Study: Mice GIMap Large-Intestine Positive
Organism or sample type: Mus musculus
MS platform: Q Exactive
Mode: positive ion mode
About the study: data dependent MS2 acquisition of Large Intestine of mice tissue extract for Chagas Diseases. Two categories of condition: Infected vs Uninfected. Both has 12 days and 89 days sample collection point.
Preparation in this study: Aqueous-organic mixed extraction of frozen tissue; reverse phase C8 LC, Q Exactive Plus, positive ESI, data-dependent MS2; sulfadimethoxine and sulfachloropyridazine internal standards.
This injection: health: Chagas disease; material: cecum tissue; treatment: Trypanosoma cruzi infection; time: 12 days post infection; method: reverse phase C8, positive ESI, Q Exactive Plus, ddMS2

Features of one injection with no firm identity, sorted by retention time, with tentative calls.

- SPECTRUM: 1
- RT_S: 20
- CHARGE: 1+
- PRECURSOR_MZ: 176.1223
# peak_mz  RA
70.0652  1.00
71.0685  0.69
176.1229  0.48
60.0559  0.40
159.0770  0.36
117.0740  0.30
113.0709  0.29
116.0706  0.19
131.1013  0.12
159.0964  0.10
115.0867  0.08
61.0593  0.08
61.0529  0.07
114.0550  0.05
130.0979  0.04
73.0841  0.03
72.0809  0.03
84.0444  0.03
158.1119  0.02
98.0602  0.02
Tentatively Arginine, NC(N)=NCCCC(N)C(=O)O (C6H14N4O2, [M+H]+). Class: Carboxylic acids and derivatives. What was isolated is the M+1 isotope of that ion.

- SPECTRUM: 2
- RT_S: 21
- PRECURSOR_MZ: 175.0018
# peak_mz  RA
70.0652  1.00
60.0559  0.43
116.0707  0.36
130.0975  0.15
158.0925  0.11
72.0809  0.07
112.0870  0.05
No annotation.

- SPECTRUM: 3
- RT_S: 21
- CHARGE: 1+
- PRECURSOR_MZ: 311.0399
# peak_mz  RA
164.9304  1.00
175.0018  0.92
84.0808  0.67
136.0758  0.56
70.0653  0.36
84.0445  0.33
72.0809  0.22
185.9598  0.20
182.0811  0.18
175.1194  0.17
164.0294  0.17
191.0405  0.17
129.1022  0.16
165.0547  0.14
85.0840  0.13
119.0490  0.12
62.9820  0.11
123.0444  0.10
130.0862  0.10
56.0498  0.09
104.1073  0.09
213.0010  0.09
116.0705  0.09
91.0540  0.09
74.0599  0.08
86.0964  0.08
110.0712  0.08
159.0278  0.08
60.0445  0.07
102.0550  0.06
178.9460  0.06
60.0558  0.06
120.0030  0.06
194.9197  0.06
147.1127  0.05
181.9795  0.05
By mass alone: 123.0444 C7H7O2+, 110.0712 C5H8N3+, 104.1073 C5H14NO+, 102.0550 C4H8NO2+, 91.0540 C7H7+, 86.0964 C5H12N+, 84.0808 C5H10N+, 84.0445 C4H6NO+, 74.0599 C3H8NO+, 72.0809 C4H10N+, 70.0653 C4H8N+, 60.0445 C2H6NO+, 56.0498 C3H6N+. Possible markers: 84.0808 (lysine or pipecolate immonium), 84.0445 (glutamate or glutamine fragment), 70.0653 (proline immonium).

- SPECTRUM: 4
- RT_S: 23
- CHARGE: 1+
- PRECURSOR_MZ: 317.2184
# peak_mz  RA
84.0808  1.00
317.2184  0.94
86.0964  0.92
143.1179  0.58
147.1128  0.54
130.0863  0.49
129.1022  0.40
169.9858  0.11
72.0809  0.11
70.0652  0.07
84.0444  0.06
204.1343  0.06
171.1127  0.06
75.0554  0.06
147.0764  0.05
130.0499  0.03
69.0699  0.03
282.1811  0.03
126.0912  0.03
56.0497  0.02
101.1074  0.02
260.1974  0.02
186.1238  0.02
Tentatively isoleucylglycyllysine, CCC(C)C(N)C(=O)NCC(=O)NC(CCCCN)C(=O)O or a related isomer (C14H28N4O4, [M+H]+). Class: Polypeptides.
Peak assignments: 317.2184: C14H29N4O4+ (precursor); 204.1343: C8H18N3O3+ (loss of C6H11NO); 171.1127: C8H15N2O2+ (loss of C6H14N2O2); 147.1128: C6H15N2O2+ (loss of C8H14N2O2); 147.0764: C5H11N2O3+ (loss of C9H18N2O); 143.1179: C7H15N2O+ (loss of C7H14N2O3); 130.0863: C6H12NO2+ (loss of C8H17N3O2); 129.1022: C6H13N2O+ (loss of C8H16N2O3); 86.0964: C5H12N+; 84.0808: C5H10N+; 84.0444: C4H6NO+; 75.0554: C2H7N2O+; 72.0809: C4H10N+; 70.0652: C4H8N+
Chance of each structure for C14H28N4O4 [M+H]+: leucylglycyllysine, CC(C)CC(N)C(=O)NCC(=O)NC(CCCCN)C(=O)O, p=0.09; isoleucylglycyllysine, CCC(C)C(N)C(=O)NCC(=O)NC(CCCCN)C(=O)O, p=0.07; glycylisoleucyllysine, CCC(C)C(NC(=O)CN)C(=O)NC(CCCCN)C(=O)O, p=0.04; other, p=0.80

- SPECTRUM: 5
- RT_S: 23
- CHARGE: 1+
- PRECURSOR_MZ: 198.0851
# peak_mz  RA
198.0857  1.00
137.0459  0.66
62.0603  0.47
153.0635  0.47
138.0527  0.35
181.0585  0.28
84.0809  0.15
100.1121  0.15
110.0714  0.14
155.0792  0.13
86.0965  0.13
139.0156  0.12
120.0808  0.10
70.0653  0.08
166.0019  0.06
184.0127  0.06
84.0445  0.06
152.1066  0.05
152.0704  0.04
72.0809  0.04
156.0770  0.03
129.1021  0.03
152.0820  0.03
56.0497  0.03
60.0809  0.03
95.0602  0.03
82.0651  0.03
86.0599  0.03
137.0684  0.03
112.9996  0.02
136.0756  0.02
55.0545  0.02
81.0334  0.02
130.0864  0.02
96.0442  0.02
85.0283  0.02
Tentative composition C6H13N3NaO3+.
Peak assignments: 198.0857: C6H13N3NaO3+ (precursor); 181.0585: C6H10N2NaO3+ (loss of NH3); 156.0770: C6H10N3O2+ (loss of H3NaO); 155.0792: C5H12N2NaO2+ (loss of HNCO); 153.0635: C5H10N2NaO2+ (loss of CH3NO); 138.0527: C5H9NNaO2+ (loss of CH4N2O); 129.1021: C6H13N2O+ (loss of NNaO2); 110.0714: C5H8N3+ (loss of CH5NaO3); 95.0602: C5H7N2+ (loss of CH6NNaO3); 86.0965: C5H12N+ (loss of CHN2NaO3); 86.0599: C4H8NO+ (loss of C2H5N2NaO2); 84.0809: C5H10N+ (loss of CH3N2NaO3); 84.0445: C4H6NO+ (loss of C2H7N2NaO2); 82.0651: C5H8N+ (loss of CH5N2NaO3); 72.0809: C4H10N+ (loss of C2H3N2NaO3); 70.0653: C4H8N+ (loss of C2H5N2NaO3); 62.0603: C2H8NO+ (loss of C4H5N2NaO2); 60.0809: C3H10N+ (loss of C3H3N2NaO3); 56.0497: C3H6N+ (loss of C3H7N2NaO3)

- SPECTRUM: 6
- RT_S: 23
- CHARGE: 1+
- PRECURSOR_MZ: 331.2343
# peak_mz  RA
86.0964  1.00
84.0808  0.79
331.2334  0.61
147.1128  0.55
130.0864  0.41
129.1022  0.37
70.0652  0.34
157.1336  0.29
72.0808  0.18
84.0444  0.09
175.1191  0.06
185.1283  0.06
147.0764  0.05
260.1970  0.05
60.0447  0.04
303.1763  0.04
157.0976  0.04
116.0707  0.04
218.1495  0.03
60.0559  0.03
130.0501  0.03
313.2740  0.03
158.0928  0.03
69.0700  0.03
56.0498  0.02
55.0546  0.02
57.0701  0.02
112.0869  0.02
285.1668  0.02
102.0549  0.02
Tentatively alanylisoleucyllysine, CCC(C)C(NC(=O)C(C)N)C(=O)NC(CCCCN)C(=O)O or a related isomer (C15H30N4O4, [M+H]+). Class: Polypeptides.
Peak assignments: 331.2334: C15H31N4O4+ (precursor); 260.1970: C12H26N3O3+ (loss of C3H5NO); 185.1283: C9H17N2O2+ (loss of C6H14N2O2); 175.1191: C6H15N4O2+ (loss of C9H16O2); 157.1336: C8H17N2O+ (loss of C7H14N2O3); 147.1128: C6H15N2O2+ (loss of C9H16N2O2); 147.0764: C5H11N2O3+ (loss of C10H20N2O); 130.0864: C6H12NO2+; 129.1022: C6H13N2O+; 86.0964: C5H12N+; 84.0808: C5H10N+; 84.0444: C4H6NO+; 72.0808: C4H10N+; 70.0652: C4H8N+; 60.0447: C2H6NO+
Chance of each structure for C15H30N4O4 [M+H]+: alanylisoleucyllysine, CCC(C)C(NC(=O)C(C)N)C(=O)NC(CCCCN)C(=O)O, p=0.08; alanylleucyllysine, CC(C)CC(NC(=O)C(C)N)C(=O)NC(CCCCN)C(=O)O, p=0.06; other, p=0.86

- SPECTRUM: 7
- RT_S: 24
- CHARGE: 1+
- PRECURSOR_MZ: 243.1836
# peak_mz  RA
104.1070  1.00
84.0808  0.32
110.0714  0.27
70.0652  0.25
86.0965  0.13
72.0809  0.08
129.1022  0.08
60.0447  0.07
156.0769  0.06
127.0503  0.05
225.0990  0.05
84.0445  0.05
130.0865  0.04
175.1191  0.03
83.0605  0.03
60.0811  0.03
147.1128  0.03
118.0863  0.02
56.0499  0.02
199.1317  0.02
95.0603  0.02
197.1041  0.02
By mass alone: 156.0769 C6H10N3O2+, 127.0503 C5H7N2O2+, 110.0714 C5H8N3+, 104.1070 C5H14NO+, 86.0965 C5H12N+, 84.0808 C5H10N+, 72.0809 C4H10N+, 70.0652 C4H8N+, 60.0447 C2H6NO+. Possible markers: 110.0714 (histidine immonium), 104.1070 (choline), 84.0808 (lysine or pipecolate immonium).

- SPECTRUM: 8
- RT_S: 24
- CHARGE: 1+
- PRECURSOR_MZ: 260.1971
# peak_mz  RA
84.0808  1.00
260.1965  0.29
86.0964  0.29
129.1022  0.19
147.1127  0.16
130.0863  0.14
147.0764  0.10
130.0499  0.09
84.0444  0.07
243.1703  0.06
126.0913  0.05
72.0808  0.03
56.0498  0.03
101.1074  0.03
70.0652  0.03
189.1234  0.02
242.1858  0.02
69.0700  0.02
Tentatively H-Lys-Leu-OH, CC(C)CC(NC(=O)C(N)CCCCN)C(=O)O or a related isomer (C12H25N3O3, [M+H]+). Class: Carboxylic acids and derivatives.
Peak assignments: 260.1965: C12H26N3O3+ (precursor); 243.1703: C12H23N2O3+ (loss of NH3); 147.1127: C6H15N2O2+ (loss of C6H11NO); 147.0764: C5H11N2O3+ (loss of C7H15N); 130.0863: C6H12NO2+ (loss of C6H14N2O); 130.0499: C5H8NO3+ (loss of C7H18N2); 129.1022: C6H13N2O+ (loss of C6H13NO2); 126.0913: C7H12NO+ (loss of C5H14N2O2); 86.0964: C5H12N+ (loss of C7H14N2O3); 84.0808: C5H10N+ (loss of C7H16N2O3); 84.0444: C4H6NO+ (loss of C8H20N2O2)
Chance of each structure for C12H25N3O3 [M+H]+: H-Lys-Leu-OH, CC(C)CC(NC(=O)C(N)CCCCN)C(=O)O, p=0.56; Lysyl-Isoleucine, CCC(C)C(NC(=O)C(N)CCCCN)C(=O)O, p=0.04; other, p=0.40
